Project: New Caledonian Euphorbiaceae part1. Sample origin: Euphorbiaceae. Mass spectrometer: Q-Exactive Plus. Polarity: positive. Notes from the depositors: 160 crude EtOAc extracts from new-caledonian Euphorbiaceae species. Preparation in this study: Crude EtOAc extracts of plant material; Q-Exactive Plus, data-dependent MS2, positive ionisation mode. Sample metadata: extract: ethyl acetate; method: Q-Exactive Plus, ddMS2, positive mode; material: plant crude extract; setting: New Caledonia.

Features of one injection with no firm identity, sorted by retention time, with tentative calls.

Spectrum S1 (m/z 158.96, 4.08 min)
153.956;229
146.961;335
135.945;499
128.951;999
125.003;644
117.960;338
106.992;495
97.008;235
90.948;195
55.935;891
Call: Reads as inorganic or metal-containing ion.

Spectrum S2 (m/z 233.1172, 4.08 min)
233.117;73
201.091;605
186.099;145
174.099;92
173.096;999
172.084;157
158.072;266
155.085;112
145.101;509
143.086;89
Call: By mass alone: 155.085 C12H11+, 145.101 C11H13+, 143.086 C11H11+. No confident formula. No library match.

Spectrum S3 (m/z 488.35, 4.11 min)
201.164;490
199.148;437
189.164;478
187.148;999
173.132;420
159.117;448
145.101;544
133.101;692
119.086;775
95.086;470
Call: By mass alone: 173.132 C13H17+, 159.117 C12H15+, 145.101 C11H13+, 133.101 C10H13+, 119.086 C9H11+, 95.086 C7H11+. No confident formula. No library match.

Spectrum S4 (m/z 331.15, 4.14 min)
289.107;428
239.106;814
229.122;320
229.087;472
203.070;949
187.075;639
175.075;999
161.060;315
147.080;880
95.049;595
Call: By mass alone: 95.049 C6H7O+. No confident formula. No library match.

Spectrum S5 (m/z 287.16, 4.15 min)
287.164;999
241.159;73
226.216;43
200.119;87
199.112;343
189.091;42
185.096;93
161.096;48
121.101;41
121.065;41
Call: By mass alone: 121.101 C9H13+, 121.065 C8H9O+. No confident formula. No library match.

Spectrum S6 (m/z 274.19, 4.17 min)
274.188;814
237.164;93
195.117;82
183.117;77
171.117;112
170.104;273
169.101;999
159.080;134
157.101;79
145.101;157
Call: By mass alone: 171.117 C13H15+, 169.101 C13H13+, 157.101 C12H13+, 145.101 C11H13+. No confident formula. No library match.

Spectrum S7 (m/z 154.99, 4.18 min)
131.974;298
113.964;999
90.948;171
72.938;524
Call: Reads as inorganic or metal-containing ion.

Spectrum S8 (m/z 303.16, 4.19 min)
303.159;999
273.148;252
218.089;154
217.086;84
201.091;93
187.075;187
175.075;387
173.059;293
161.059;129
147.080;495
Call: No confident formula. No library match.

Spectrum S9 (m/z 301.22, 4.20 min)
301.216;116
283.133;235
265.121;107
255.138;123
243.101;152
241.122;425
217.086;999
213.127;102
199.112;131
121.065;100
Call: No confident formula. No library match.

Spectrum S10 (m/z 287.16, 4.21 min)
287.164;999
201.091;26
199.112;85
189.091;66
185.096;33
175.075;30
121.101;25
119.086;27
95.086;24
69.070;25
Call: By mass alone: 121.101 C9H13+, 119.086 C9H11+, 95.086 C7H11+, 69.070 C5H9+. No confident formula. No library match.

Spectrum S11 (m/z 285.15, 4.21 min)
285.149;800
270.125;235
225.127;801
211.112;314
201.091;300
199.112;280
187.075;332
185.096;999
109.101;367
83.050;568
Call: By mass alone: 109.101 C8H13+, 83.050 C5H7O+. No confident formula. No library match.

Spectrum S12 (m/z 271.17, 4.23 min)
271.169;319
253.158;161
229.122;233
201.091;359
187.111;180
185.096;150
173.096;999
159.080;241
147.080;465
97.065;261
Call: By mass alone: 97.065 C6H9O+. No confident formula. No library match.

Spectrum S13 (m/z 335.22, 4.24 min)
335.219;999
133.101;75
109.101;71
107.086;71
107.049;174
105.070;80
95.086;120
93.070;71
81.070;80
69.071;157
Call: By mass alone: 133.101 C10H13+, 109.101 C8H13+, 107.086 C8H11+, 107.049 C7H7O+, 105.070 C8H9+, 95.086 C7H11+, 93.070 C7H9+, 81.070 C6H9+. No confident formula. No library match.

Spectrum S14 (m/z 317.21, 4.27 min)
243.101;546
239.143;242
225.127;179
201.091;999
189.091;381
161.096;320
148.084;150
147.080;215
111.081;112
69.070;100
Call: By mass alone: 111.081 C7H11O+, 69.070 C5H9+. No confident formula. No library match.

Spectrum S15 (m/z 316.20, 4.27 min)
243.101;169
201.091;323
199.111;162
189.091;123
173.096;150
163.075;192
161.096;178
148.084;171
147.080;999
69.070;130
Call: By mass alone: 69.070 C5H9+. No confident formula. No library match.
